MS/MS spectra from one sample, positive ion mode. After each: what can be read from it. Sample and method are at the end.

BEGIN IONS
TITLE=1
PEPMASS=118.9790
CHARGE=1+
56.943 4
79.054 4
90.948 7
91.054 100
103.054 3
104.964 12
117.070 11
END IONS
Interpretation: Unknown. tR 13.9 min.

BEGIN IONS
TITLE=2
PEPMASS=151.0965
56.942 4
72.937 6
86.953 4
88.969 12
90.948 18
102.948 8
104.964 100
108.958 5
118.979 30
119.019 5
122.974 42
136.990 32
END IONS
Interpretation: Ion C6H15O4+, likely [M+H]+ of C6H14O4; structure open. Some main peaks are unassigned, so the spectrum may be mixed. tR 13.9 min.

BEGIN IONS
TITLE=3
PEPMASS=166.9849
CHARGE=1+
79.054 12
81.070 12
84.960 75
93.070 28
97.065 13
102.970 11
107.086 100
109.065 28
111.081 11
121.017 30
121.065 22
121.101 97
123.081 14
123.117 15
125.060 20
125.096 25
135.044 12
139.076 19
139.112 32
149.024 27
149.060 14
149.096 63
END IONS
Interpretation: Unassigned. tR 13.9 min.

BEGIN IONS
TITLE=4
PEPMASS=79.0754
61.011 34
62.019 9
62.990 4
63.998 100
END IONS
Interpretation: Ion formula probably C3H11O2+. Another ion of the same compound would help confirm this. tR 13.9 min.

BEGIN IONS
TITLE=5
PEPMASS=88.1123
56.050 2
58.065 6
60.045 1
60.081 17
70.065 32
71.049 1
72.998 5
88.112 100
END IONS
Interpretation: Ion C5H14N+, likely [M+H]+ of C5H13N; structure open. tR 13.9 min.

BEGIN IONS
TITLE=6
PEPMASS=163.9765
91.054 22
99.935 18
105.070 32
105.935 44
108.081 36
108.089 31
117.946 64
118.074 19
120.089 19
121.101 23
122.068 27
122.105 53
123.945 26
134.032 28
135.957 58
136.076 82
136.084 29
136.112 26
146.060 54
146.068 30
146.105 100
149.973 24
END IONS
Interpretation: Likely inorganic or metal-containing ion. A better scan would help confirm this. Estimated probability 0.78. tR 13.8 min.

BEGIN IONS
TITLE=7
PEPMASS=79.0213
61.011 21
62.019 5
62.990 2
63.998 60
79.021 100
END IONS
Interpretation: C2H6OS, seen as [M+H]+; assigned to Dimethyl sulfoxide, C[S+](C)[O-]. Estimated probability 0.90. tR 13.9 min.
Fragment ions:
61.011 C2H5S+
79.021 C2H7OS+ (precursor)
Ranked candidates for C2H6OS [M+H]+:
Dimethyl sulfoxide, C[S+](C)[O-], p=0.90
not listed, p=0.10

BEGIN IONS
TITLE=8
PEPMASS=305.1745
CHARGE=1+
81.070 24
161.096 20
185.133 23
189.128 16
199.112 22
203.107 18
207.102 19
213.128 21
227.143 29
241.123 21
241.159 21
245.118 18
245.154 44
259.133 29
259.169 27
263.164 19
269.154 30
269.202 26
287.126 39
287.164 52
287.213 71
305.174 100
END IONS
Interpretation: Composition C18H25O4+; not identified further. Estimated probability 1.00. tR 13.8 min.
Fragment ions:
81.070 C6H9+
161.096 C11H13O+
185.133 C14H17+
189.128 C13H17O+
199.112 C14H15O+
203.107 C13H15O2+
207.102 C12H15O3+
213.128 C15H17O+
227.143 C16H19O+
241.123 C16H17O2+
241.159 C17H21O+
245.118 C15H17O3+
245.154 C16H21O2+
259.133 C16H19O3+
259.169 C17H23O2+
263.164 C16H23O3+
269.154 C18H21O2+
287.164 C18H23O3+
305.174 C18H25O4+ (precursor)

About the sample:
Acquired on: Q Exactive HF
Sample: setting: river, Luxembourg monitoring; extract: solid-phase extraction (HLB disk), acetonitrile/water 10:90; material: river surface water; method: LC-HRMS Q Exactive HF, positive mode
Project: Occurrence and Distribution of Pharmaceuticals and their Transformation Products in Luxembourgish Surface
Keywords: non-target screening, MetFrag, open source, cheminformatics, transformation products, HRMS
